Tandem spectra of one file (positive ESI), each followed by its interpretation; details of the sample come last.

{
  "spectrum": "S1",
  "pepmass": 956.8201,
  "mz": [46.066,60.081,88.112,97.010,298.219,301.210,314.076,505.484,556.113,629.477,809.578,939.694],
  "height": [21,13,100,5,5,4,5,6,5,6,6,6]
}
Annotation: Fragments with one fitting formula: 88.112 C5H14N+, 60.081 C3H10N+, 46.066 C2H8N+.

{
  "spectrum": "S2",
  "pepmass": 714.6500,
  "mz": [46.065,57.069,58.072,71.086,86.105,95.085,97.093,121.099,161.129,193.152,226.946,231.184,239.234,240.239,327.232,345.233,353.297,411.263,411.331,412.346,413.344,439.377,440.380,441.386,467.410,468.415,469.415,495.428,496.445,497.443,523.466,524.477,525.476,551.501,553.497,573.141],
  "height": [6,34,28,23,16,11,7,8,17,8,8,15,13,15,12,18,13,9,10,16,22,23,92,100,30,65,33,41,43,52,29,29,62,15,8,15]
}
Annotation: Fragments with one fitting formula: 95.085 C7H11+, 71.086 C5H11+, 57.069 C4H9+, 46.065 C2H8N+.

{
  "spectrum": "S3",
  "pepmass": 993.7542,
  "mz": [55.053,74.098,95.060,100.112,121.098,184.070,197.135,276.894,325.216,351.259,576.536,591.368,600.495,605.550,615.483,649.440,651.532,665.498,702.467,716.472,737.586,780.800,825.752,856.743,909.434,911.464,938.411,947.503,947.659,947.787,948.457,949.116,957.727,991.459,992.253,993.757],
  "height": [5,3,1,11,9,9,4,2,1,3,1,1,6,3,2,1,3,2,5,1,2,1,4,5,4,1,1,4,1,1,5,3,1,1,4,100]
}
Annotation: Fragments with one fitting formula: 100.112 C6H14N+, 95.060 C5H7N2+.

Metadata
Organism or sample type: Homo sapiens
Instrument: 6545 Q-TOF LC/MS
Study: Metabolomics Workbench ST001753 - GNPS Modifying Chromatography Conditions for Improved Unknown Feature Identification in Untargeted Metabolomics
